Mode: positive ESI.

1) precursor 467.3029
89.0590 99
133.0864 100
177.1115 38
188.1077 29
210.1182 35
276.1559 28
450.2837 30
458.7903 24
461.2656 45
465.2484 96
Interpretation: Best ion formula, uncertain: C26H43O7+. This scan alone may not settle the call. Much of the strong signal is not assigned to this ion. Retention 3.6 min.

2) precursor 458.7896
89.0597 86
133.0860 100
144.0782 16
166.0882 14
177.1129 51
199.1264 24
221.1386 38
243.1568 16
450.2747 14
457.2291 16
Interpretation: Small ions: 89.0597 C4H9O2+. Often a marker: 89.0597 (polyethylene glycol unit); isomers are possible. No formula scored well. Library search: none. Retention 3.6 min.

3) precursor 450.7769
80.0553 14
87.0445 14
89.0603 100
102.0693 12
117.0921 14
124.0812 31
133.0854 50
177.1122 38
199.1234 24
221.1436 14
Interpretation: Small ions: 89.0603 C4H9O2+, 87.0445 C4H7O2+. Often a marker: 89.0603 (polyethylene glycol unit); isomers are possible. No formula scored well. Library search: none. Retention 3.6 min.

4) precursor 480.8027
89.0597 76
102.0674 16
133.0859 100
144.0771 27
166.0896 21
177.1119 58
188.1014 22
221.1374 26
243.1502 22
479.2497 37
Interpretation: Small ions: 89.0597 C4H9O2+. Often a marker: 89.0597 (polyethylene glycol unit); isomers are possible. No formula scored well. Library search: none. Retention 3.6 min.

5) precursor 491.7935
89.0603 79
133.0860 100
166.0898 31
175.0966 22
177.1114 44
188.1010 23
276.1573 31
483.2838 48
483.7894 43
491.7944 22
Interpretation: Small ions: 89.0603 C4H9O2+. Often a marker: 89.0603 (polyethylene glycol unit); isomers are possible. No formula scored well. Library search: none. Retention 3.6 min.

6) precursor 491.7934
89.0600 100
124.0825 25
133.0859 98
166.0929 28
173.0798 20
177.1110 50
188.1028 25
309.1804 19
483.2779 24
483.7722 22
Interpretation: Small ions: 89.0600 C4H9O2+. Often a marker: 89.0600 (polyethylene glycol unit); isomers are possible. No formula scored well. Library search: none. Retention 3.6 min.

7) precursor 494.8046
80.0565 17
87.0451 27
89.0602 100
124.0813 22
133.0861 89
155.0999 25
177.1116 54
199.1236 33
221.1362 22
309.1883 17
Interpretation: Small ions: 89.0602 C4H9O2+. Often a marker: 89.0602 (polyethylene glycol unit); isomers are possible. No formula scored well. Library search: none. Retention 3.7 min.

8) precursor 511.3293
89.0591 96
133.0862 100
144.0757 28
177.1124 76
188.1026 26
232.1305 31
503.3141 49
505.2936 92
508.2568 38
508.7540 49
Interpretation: Best ion formula, uncertain: C28H47O8+. This scan alone may not settle the call. Much of the strong signal is not assigned to this ion. Retention 3.7 min.

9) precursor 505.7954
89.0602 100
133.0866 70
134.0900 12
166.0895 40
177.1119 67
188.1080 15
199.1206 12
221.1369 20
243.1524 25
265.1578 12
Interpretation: Small ions: 89.0602 C4H9O2+. Often a marker: 89.0602 (polyethylene glycol unit); isomers are possible. No formula scored well. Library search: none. Retention 3.7 min.

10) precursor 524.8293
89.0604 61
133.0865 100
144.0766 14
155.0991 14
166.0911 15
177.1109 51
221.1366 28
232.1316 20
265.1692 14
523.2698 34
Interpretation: Small ions: 89.0604 C4H9O2+. Often a marker: 89.0604 (polyethylene glycol unit); isomers are possible. No formula scored well. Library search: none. Retention 3.7 min.

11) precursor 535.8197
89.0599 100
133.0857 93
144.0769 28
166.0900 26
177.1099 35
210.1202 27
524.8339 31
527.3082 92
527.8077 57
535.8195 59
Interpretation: Small ions: 89.0599 C4H9O2+. Often a marker: 89.0599 (polyethylene glycol unit); isomers are possible. No formula scored well. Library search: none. Retention 3.7 min.

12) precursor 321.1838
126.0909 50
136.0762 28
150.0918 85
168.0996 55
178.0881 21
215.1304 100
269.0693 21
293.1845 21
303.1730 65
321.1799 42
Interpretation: Mass differences fit H2O to 303.1730. No formula scored well. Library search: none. Retention 3.7 min.

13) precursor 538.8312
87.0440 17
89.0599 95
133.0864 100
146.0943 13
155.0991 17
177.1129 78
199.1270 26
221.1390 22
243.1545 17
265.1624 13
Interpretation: Small ions: 89.0599 C4H9O2+, 87.0440 C4H7O2+. Often a marker: 89.0599 (polyethylene glycol unit); isomers are possible. No formula scored well. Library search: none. Retention 3.7 min.

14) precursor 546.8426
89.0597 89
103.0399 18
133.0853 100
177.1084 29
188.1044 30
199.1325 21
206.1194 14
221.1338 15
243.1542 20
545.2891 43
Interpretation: Small ions: 89.0597 C4H9O2+. Often a marker: 89.0597 (polyethylene glycol unit); isomers are possible. No formula scored well. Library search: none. Retention 3.7 min.

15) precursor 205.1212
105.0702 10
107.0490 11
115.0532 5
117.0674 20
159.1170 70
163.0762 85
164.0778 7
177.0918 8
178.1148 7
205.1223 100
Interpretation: Small ions: 159.1170 C12H15+, 115.0532 C9H7+, 105.0702 C8H9+. No formula scored well. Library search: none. Retention 3.7 min.

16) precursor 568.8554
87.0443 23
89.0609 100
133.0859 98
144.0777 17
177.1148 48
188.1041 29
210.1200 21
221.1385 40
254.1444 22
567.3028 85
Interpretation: Small ions: 87.0443 C4H7O2+. No formula scored well. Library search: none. Retention 3.8 min.

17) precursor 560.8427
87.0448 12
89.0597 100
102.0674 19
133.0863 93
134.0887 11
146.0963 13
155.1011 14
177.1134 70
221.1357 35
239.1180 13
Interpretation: Small ions: 146.0963 C10H12N+, 89.0597 C4H9O2+, 87.0448 C4H7O2+. Often a marker: 89.0597 (polyethylene glycol unit); isomers are possible. No formula scored well. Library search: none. Retention 3.8 min.

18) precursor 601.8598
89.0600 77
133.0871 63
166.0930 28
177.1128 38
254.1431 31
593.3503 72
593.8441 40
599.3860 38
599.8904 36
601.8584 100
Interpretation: Small ions: 89.0600 C4H9O2+. Often a marker: 89.0600 (polyethylene glycol unit); isomers are possible. No formula scored well. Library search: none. Retention 3.8 min.

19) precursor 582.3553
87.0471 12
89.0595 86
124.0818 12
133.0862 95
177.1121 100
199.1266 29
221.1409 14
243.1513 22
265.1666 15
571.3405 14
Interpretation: Small ions: 89.0595 C4H9O2+. Often a marker: 89.0595 (polyethylene glycol unit); isomers are possible. No formula scored well. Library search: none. Retention 3.8 min.

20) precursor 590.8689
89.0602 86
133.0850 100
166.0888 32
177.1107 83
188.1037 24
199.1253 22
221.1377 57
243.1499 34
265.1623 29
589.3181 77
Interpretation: Small ions: 89.0602 C4H9O2+. Often a marker: 89.0602 (polyethylene glycol unit); isomers are possible. No formula scored well. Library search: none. Retention 3.8 min.

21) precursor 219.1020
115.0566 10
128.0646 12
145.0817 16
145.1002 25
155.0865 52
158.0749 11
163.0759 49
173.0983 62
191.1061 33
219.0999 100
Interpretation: Composition C13H15O3+; not identified further. This scan alone may not settle the call. Retention 3.8 min.

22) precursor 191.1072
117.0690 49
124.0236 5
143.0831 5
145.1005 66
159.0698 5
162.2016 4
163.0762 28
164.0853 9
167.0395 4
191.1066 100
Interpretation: Composition C12H15O2+; not identified further. This scan alone may not settle the call. Retention 3.8 min.
Peak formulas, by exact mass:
- 117.0690 C9H9+ loss of C3H6O2
- 145.1005 C11H13+ loss of CH2O2
- 191.1066 C12H15O2+ precursor

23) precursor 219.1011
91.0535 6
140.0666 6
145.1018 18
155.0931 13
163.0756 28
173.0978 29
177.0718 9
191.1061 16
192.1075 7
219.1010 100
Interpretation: Composition C13H15O3+; not identified further. Retention 3.9 min.

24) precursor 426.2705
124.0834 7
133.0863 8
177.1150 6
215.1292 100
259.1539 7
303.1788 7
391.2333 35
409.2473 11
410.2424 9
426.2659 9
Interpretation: Best ion formula, uncertain: C19H40NO9+. This scan alone may not settle the call. Retention 3.9 min.
Peak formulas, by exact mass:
- 215.1292 C14H17NO+•
- 391.2333 C19H35O8+ loss of H2O + NH3
- 426.2659 C19H40NO9+ precursor

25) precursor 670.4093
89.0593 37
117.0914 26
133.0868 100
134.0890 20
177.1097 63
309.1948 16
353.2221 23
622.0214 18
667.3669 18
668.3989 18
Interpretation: Small ions: 117.0914 C6H13O2+, 89.0593 C4H9O2+. Often a marker: 89.0593 (polyethylene glycol unit); isomers are possible. No formula scored well. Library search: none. Retention 3.9 min.

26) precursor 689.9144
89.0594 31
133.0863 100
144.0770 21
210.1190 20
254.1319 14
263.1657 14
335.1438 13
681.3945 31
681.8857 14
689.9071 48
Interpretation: Small ions: 89.0594 C4H9O2+. Often a marker: 89.0594 (polyethylene glycol unit); isomers are possible. No formula scored well. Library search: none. Retention 3.9 min.

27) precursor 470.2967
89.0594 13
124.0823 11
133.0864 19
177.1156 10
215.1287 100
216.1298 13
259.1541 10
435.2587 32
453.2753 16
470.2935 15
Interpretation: Ion C21H44NO10+, likely [M+NH4]+ of C21H40O10; structure open. Retention 3.9 min.
Ranked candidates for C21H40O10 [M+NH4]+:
- O=C(O)CCCCCCCC(=O)OCCOCCOCCOCCOCCOCCO (in silico): 17%
- other: 83%
Peak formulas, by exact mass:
- 89.0594 C4H9O2+
- 177.1156 C11H15NO+•
- 215.1287 C11H19O4+
- 435.2587 C21H39O9+ loss of H2O + NH3
- 470.2935 C21H44NO10+ precursor

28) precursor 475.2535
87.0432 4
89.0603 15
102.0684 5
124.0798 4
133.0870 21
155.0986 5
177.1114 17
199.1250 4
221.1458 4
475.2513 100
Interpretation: Small ions: 89.0603 C4H9O2+, 87.0432 C4H7O2+. Often a marker: 89.0603 (polyethylene glycol unit); isomers are possible. No formula scored well. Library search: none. Retention 3.9 min.

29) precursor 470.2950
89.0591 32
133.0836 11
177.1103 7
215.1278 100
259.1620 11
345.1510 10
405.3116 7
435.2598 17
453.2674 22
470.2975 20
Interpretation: Ion C21H44NO10+, likely [M+NH4]+ of C21H40O10; structure open. This scan alone may not settle the call. Retention 3.9 min.
Ranked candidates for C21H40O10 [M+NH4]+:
- O=C(O)CCCCCCCC(=O)OCCOCCOCCOCCOCCOCCO (in silico): 14%
- other: 86%
Peak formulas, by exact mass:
- 89.0591 C4H9O2+
- 215.1278 C11H19O4+
- 435.2598 C21H39O9+ loss of H2O + NH3
- 453.2674 C21H41O10+ loss of NH3
- 470.2975 C21H44NO10+ precursor

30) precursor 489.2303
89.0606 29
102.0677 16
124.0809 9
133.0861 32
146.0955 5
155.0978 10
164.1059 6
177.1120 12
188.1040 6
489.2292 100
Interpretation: Small ions: 146.0955 C10H12N+. No formula scored well. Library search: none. Retention 4.0 min.

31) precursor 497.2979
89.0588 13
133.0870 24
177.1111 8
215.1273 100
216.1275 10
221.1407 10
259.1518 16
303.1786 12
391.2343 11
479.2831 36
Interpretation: Ion C23H45O11+, likely [M+H]+ of C23H44O11; structure open. This scan alone may not settle the call. Retention 4.0 min.
Ranked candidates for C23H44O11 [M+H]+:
- O=C(O)CCCCCCCC(=O)OCCOCCOCCOCCOCCOCCOCCO (in silico): 12%
- other: 88%
Peak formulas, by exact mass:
- 89.0588 C4H9O2+
- 177.1111 C8H17O4+
- 215.1273 C11H19O4+
- 259.1518 C13H23O5+
- 303.1786 C15H27O6+
- 391.2343 C19H35O8+
- 479.2831 C23H43O10+ loss of H2O

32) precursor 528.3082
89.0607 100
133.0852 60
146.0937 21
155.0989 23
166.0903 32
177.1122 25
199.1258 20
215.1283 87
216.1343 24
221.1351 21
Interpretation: Best ion formula, uncertain: C27H47NO7P+. This spectrum alone may not be enough to confirm it. Retention 4.0 min.
Peak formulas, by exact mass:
- 215.1283 C11H19O4+

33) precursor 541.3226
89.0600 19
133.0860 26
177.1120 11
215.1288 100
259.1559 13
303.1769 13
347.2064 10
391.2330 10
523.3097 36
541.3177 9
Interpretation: Best ion formula, uncertain: C25H49O12+. This scan alone may not settle the call. Retention 4.0 min.

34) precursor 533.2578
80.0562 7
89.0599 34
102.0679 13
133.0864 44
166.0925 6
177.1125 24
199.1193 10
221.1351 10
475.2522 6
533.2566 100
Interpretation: Best ion formula, uncertain: C25H41O12+. This ion alone may not settle the call. Retention 4.0 min.
Peak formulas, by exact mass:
- 89.0599 C4H9O2+
- 177.1125 C8H17O4+
- 475.2522 C23H39O10+ loss of C2H2O2
- 533.2566 C25H41O12+ precursor

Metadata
Species: Homo sapiens
Mass spectrometer: maXis
Study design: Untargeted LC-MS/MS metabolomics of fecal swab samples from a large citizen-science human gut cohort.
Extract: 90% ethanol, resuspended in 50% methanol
Clinical group: unhealthy (not otherwise specified)
Material: feces
Project: AmericanGut3K dataset
